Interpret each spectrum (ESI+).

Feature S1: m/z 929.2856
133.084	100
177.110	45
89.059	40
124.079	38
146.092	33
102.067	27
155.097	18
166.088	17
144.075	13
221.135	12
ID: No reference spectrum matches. Formula: undetermined. Small ions: 144.075 C5H10N3O2+, 89.059 C4H9O2+. Commonly read as 89.059 (polyethylene glycol unit), though other structures fit. Observed at 290 s.

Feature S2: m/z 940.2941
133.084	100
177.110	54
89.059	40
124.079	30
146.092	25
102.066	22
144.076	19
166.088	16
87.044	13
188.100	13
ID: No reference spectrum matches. Formula: undetermined. Small ions: 144.076 C5H10N3O2+, 89.059 C4H9O2+. Commonly read as 89.059 (polyethylene glycol unit), though other structures fit. Observed at 290 s.

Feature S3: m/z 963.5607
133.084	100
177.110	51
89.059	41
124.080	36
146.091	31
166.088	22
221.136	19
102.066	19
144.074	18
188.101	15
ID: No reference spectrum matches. Formula: undetermined. Small ions: 89.059 C4H9O2+. Commonly read as 89.059 (polyethylene glycol unit), though other structures fit. Observed at 291 s.

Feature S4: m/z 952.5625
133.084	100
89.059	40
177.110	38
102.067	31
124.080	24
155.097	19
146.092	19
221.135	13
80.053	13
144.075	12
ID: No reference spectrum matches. Formula: undetermined. Small ions: 89.059 C4H9O2+. Commonly read as 89.059 (polyethylene glycol unit), though other structures fit. Observed at 291 s.

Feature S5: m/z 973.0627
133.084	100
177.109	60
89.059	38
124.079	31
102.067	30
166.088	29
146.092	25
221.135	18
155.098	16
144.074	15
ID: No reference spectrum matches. Formula: undetermined. Small ions: 89.059 C4H9O2+. Commonly read as 89.059 (polyethylene glycol unit), though other structures fit. Observed at 292 s.

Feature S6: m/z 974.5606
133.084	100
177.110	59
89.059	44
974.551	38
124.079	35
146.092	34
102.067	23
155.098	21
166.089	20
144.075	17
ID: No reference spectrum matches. Formula: undetermined. Small ions: 144.075 C5H10N3O2+, 89.059 C4H9O2+. Commonly read as 89.059 (polyethylene glycol unit), though other structures fit. Observed at 292 s.

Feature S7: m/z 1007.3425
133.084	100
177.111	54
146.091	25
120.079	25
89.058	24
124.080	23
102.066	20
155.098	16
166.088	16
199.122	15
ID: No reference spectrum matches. Formula: undetermined. Observed at 293 s.

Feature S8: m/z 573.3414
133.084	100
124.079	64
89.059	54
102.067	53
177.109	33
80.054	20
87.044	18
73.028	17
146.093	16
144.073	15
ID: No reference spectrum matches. Formula: undetermined. Small ions: 89.059 C4H9O2+, 73.028 C3H5O2+. Commonly read as 89.059 (polyethylene glycol unit), though other structures fit. Observed at 295 s.

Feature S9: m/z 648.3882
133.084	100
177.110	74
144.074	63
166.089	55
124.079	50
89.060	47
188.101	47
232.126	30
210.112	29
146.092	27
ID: Best ion formula, uncertain: C32H58NO12+. The call may need more than this one scan. Much of the strong signal is not assigned to this ion. Observed at 295 s.

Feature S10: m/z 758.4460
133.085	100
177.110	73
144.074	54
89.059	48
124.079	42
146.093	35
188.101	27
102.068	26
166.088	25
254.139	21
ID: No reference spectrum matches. Formula: undetermined. Small ions: 89.059 C4H9O2+. Commonly read as 89.059 (polyethylene glycol unit), though other structures fit. Observed at 296 s.

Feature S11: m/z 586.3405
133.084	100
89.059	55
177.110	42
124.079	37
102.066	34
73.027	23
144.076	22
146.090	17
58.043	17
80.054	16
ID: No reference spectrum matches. Formula: undetermined. Small ions: 144.076 C5H10N3O2+, 89.059 C4H9O2+, 73.027 C3H5O2+. Commonly read as 89.059 (polyethylene glycol unit), though other structures fit. Observed at 298 s.

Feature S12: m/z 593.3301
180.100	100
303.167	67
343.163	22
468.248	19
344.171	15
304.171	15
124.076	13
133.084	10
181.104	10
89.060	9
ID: [M+H]+ of C33H44N4O6; best candidate, uncertain: Urobilinogen, CCC1=C(C)C(Cc2[nH]c(Cc3[nH]c(CC4NC(=O)C(C)=C4CC)c(C)c3CCC(=O)O)c(CCC(=O)O)c2C)NC1=O. Likely class: Tetrapyrroles and derivatives. Observed at 304 s.
Chance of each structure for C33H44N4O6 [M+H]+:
- Urobilinogen, CCC1=C(C)C(Cc2[nH]c(Cc3[nH]c(CC4NC(=O)C(C)=C4CC)c(C)c3CCC(=O)O)c(CCC(=O)O)c2C)NC1=O 0.64
- CCC1=C(C)C(Cc2[nH]c(Cc3[nH]c(CC4NC(=O)C(CC)=C4C)c(C)c3CCC(=O)O)c(CCC(=O)O)c2C)NC1=O 0.06
- other 0.30
Fragment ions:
- 468.248 C31H34NO3+
- 344.171 C22H22N3O+
- 303.167 C17H23N2O3+
- 180.100 C10H14NO2+

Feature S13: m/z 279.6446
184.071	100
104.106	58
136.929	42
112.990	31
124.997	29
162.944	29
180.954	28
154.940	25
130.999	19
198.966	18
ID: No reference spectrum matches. Formula: undetermined. Observed at 362 s.

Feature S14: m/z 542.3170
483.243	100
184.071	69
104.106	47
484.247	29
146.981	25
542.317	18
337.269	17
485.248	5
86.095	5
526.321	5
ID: Probably LPC 18:2, C26H50NO7P, as [M+Na]+. Observed at 363 s.
Fragment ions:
- 542.317 precursor
- 483.243 C23H41NaO7P+ (C3H9N lost)
- 146.981 C2H5NaO4P+
- 104.106 C5H14NO+
- 86.095 C5H12N+

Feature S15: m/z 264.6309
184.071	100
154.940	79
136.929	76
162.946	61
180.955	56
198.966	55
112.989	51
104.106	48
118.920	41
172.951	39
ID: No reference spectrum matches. Formula: undetermined. Observed at 369 s.

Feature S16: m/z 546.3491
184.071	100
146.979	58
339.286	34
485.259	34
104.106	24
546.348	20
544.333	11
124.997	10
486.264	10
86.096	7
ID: Ion C28H53NO7P+, likely [M+H]+ of C28H52NO7P; structure open. Observed at 374 s.
Fragment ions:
- 546.348 precursor
- 339.286 C21H39O3+
- 184.071 C5H15NO4P+
- 104.106 C5H14NO+
- 86.096 C5H12N+

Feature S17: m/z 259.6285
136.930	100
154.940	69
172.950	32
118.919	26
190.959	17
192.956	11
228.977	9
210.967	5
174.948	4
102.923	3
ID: Likely inorganic or metal-containing ion. Observed at 377 s.

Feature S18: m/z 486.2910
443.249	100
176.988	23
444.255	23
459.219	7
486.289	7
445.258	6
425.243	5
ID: Probably LPE O-18:2, C23H46NO6P, as [M+Na]+. Observed at 385 s.
Fragment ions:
- 486.289 precursor
- 443.249 C21H41NaO6P+ (C2H5N lost)

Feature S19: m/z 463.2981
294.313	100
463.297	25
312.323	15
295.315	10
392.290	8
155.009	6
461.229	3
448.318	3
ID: Best ion formula, uncertain: C25H44NaO6+. This scan alone may not settle the call. Observed at 405 s.

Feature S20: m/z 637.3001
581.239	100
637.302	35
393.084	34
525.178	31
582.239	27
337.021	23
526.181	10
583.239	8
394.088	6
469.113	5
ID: Best ion formula, uncertain: C33H51O8P2+. Observed at 475 s.

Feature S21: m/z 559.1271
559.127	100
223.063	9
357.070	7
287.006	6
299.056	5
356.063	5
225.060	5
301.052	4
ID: Likely siloxane background ion. This scan alone may not settle the call. Observed at 495 s.

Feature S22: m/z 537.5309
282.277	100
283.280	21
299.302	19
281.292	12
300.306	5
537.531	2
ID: Tentatively N-[2-(hexadecanoylamino)ethyl]hexadecanamide, CCCCCCCCCCCCCCCC(=O)NCCNC(=O)CCCCCCCCCCCCCCC or a related isomer (C34H68N2O2, [M+H]+). Observed at 583 s.
Chance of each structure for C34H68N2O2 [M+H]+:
- N-[2-(hexadecanoylamino)ethyl]hexadecanamide, CCCCCCCCCCCCCCCC(=O)NCCNC(=O)CCCCCCCCCCCCCCC 0.68
- other 0.32
Fragment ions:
- 537.531 precursor
- 299.302 C18H39N2O+
- 282.277 C18H36NO+
- 281.292 C18H37N2+

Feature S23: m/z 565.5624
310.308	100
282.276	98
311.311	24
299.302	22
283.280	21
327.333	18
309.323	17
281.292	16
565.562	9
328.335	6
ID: [M+H]+ of C36H72N2O2; probably N-[2-(hexadecanoylamino)ethyl]octadecanamide, CCCCCCCCCCCCCCCCCC(=O)NCCNC(=O)CCCCCCCCCCCCCCC or a near isomer. Observed at 608 s.
Chance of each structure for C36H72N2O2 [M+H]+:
- N-[2-(hexadecanoylamino)ethyl]octadecanamide, CCCCCCCCCCCCCCCCCC(=O)NCCNC(=O)CCCCCCCCCCCCCCC 0.73
- other 0.27
Fragment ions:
- 565.562 precursor
- 327.333 C20H43N2O+
- 310.308 C20H40NO+
- 309.323 C20H41N2+
- 299.302 C18H39N2O+
- 282.276 C18H36NO+
- 281.292 C18H37N2+

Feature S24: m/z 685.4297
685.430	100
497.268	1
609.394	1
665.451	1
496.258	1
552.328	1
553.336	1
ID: Best ion formula, uncertain: C42H63NaO4P+. Another ion of the same compound would help confirm this. Observed at 626 s.

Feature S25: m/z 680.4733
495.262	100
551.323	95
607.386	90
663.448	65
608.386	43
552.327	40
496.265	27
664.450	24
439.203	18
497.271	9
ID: Best ion formula, uncertain: C42H67NO4P+. Observed at 626 s.

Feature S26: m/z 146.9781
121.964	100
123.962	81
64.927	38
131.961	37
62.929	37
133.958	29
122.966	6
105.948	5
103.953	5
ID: Likely inorganic or metal-containing ion. Observed at 729 s.

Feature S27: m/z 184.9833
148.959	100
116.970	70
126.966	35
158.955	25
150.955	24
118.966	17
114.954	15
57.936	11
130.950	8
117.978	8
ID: Likely inorganic or metal-containing ion. Observed at 731 s.

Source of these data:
Species: Homo sapiens
Acquired on: impact
Study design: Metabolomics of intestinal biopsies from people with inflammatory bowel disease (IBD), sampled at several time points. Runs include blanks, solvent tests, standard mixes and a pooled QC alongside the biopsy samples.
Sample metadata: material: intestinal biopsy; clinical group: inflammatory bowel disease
Keywords: IBD, Biopsy, GNPS, metabolomics
